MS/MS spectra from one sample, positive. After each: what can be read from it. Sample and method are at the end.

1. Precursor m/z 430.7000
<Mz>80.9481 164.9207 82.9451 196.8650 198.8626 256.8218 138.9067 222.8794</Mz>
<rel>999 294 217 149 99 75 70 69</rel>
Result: Likely inorganic or metal-containing ion. Estimated probability 0.80. tR 0.6 min.

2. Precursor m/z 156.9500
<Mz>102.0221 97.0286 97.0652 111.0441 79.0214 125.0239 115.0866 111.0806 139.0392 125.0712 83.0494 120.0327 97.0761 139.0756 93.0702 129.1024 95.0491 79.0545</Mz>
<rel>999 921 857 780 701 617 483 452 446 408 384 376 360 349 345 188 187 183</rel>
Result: No formula scored well. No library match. tR 0.7 min.

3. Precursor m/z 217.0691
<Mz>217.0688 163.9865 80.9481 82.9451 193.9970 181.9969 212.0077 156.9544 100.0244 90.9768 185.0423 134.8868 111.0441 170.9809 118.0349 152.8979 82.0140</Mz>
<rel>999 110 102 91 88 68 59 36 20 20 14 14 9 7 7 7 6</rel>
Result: Likely inorganic or metal-containing ion. A better scan would help confirm this. Estimated probability 0.78. tR 0.7 min.

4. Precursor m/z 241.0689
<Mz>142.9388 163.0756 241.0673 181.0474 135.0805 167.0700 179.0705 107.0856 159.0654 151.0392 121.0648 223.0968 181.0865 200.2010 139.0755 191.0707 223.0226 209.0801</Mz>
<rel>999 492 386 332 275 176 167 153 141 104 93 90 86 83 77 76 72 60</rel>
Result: Ion formula C9H14NaO6+; adduct and structure open. tR 0.7 min.

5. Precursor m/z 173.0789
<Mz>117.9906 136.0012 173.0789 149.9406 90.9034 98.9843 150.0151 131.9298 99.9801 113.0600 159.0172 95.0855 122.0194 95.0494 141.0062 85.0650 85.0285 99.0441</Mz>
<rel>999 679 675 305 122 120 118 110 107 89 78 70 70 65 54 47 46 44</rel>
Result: Tentative composition C6H14NaO4+. Another ion of the same compound would help confirm this. Some main peaks are unassigned, so the spectrum may be mixed. tR 0.7 min.

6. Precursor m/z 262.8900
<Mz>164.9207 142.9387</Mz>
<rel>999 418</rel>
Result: Likely inorganic or metal-containing ion. Estimated probability 0.80. tR 0.7 min.

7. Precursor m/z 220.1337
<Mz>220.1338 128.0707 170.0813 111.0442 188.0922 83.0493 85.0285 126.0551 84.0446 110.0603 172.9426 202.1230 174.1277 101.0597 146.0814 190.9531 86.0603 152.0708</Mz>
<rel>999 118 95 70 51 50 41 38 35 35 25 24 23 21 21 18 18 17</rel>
<ann>"C13H18NO2+ (precursor)" "C6H10NO2+" "" "C6H7O2+" "" "C5H7O+" "C4H5O2+" "C6H8NO2+" "C4H6NO+" "C6H8NO+" "" "C13H16NO+" "C12H16N+" "C5H9O2+" "" "" "C4H8NO+" "C8H10NO2+"</ann>
Result: Ion C13H18NO2+, likely [M+H]+ of C13H17NO2; structure open. Estimated probability 0.78. tR 0.7 min.

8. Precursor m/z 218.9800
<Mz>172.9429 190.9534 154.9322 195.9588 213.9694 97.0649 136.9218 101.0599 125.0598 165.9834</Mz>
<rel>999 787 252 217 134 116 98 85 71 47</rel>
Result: Likely inorganic or metal-containing ion. Estimated probability 0.80. tR 0.7 min.

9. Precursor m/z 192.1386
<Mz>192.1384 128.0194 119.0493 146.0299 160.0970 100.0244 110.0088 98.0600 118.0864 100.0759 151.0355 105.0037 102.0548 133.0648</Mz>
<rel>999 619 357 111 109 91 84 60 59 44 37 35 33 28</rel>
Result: Ion formula C12H18NO+; adduct and structure open. A better scan would help confirm this. tR 0.7 min.

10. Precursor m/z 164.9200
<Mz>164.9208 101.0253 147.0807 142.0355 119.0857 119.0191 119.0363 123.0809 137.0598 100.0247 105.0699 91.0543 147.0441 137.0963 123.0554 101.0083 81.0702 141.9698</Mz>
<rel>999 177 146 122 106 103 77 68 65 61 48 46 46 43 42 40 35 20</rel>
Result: No formula scored well. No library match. tR 0.7 min.

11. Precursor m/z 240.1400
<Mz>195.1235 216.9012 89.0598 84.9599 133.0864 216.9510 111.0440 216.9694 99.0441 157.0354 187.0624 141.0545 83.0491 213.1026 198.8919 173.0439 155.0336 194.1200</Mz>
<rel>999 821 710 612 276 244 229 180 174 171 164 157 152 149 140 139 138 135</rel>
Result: Small ions: 133.0864 C6H13O3+, 83.0491 C5H7O+. Possible markers: 133.0864 (polyethylene glycol unit). No formula scored well. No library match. tR 0.8 min.

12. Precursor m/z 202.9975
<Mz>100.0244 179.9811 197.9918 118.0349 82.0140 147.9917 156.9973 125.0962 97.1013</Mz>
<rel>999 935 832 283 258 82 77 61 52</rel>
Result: No formula scored well. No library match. tR 0.8 min.

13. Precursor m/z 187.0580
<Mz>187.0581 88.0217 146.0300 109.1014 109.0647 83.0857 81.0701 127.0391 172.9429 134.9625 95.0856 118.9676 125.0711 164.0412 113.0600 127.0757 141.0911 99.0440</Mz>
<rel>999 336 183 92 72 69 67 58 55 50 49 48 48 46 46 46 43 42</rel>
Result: Tentative composition C6H12NaO5+. tR 0.8 min.

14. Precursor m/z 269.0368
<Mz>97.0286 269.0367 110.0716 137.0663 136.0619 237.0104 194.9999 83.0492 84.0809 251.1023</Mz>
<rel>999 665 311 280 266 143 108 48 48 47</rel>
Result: Losses from the precursor: CH4O to 237.0104. No formula scored well. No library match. tR 0.9 min.

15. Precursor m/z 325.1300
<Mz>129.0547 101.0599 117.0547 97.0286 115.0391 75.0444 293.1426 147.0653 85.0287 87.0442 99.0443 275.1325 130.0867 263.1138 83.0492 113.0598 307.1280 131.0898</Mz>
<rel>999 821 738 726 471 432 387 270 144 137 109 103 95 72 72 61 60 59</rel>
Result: Small ions: 147.0653 C6H11O4+, 130.0867 C6H12NO2+, 129.0547 C6H9O3+, 117.0547 C5H9O3+, 115.0391 C5H7O3+, 113.0598 C6H9O2+, 101.0599 C5H9O2+, 99.0443 C5H7O2+, 97.0286 C5H5O2+, 87.0442 C4H7O2+, 85.0287 C4H5O2+, 83.0492 C5H7O+, 75.0444 C3H7O2+. Ranked ion formulas (unconfirmed): C17H17N4O3+ (80% of fragment height). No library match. tR 0.9 min.

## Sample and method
Source given for the study: environmental samples
Instrument: Q Exactive
Preparation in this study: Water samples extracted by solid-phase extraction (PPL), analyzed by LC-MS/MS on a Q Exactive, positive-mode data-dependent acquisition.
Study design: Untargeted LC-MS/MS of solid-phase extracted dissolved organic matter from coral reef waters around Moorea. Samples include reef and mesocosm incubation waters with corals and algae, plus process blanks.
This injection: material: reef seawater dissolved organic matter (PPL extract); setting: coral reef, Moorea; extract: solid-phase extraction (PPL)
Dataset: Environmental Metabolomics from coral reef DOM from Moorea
